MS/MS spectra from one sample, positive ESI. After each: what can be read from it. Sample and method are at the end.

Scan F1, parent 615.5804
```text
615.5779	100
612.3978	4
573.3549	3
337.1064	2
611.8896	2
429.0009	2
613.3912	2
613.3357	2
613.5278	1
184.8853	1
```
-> Best ion formula, uncertain: C38H76N2NaO2+. Another ion of the same compound would help confirm this. RT 648 s.

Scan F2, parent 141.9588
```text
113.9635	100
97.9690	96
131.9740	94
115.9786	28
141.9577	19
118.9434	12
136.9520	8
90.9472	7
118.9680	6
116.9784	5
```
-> Reads as inorganic or metal-containing ion. RT 668 s.

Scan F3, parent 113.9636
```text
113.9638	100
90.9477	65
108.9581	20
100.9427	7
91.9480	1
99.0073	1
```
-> Likely iron adduct ion: FeC2H4NO+. RT 668 s.

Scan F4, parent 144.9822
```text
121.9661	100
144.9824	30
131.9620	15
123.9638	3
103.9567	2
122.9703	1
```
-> Reads as inorganic or metal-containing ion. RT 662 s.

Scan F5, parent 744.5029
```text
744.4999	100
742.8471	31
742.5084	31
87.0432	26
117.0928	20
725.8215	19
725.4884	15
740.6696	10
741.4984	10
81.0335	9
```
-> Low-mass fragments fit 87.0432 C4H7O2+, 81.0335 C5H5O+. No confident formula. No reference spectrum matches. RT 653 s.

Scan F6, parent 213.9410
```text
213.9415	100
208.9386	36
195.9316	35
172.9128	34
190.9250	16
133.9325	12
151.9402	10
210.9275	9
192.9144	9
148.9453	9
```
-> Reads as inorganic or metal-containing ion. RT 664 s.

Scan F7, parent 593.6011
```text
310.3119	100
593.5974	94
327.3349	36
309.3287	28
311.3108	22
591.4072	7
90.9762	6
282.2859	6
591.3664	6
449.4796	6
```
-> Ion formula C38H77N2O2+; adduct and structure open. A better scan would help confirm this. RT 651 s.

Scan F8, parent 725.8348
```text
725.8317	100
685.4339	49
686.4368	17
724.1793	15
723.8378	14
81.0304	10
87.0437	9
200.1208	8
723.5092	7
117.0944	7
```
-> Low-mass fragments fit 87.0437 C4H7O2+. No confident formula. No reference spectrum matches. RT 648 s.

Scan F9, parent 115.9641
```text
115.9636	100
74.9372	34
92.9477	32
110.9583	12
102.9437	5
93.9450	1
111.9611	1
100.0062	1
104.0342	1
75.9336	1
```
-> Reads as inorganic or metal-containing ion. RT 665 s.

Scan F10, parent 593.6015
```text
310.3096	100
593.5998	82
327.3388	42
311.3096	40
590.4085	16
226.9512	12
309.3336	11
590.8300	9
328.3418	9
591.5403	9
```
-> Best ion formula, uncertain: C38H77N2O2+. A better scan would help confirm this. RT 649 s.

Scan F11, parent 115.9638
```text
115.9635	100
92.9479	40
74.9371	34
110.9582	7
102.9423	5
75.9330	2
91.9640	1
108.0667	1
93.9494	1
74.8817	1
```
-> Reads as inorganic or metal-containing ion. RT 664 s.

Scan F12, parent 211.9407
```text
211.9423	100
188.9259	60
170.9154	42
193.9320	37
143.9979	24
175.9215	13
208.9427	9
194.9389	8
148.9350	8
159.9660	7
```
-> Reads as inorganic or metal-containing ion. RT 668 s.

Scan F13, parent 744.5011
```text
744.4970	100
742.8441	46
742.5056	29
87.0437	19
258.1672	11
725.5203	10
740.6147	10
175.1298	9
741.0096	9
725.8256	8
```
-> Low-mass fragments fit 87.0437 C4H7O2+. No confident formula. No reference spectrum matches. RT 654 s.

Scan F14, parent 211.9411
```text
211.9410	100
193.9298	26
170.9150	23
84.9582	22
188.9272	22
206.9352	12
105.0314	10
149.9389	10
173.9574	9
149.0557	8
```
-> Precursor loses H2O to 193.9298. Best ion formula, uncertain: C3H3NO6PS+. A better scan would help confirm this. RT 667 s.

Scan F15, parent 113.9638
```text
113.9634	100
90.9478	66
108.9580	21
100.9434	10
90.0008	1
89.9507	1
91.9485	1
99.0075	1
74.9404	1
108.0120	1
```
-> Reads as inorganic or metal-containing ion. RT 667 s.

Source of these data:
MS platform: maXis
Run type: blank
Study: Danone fermentation study
MassIVE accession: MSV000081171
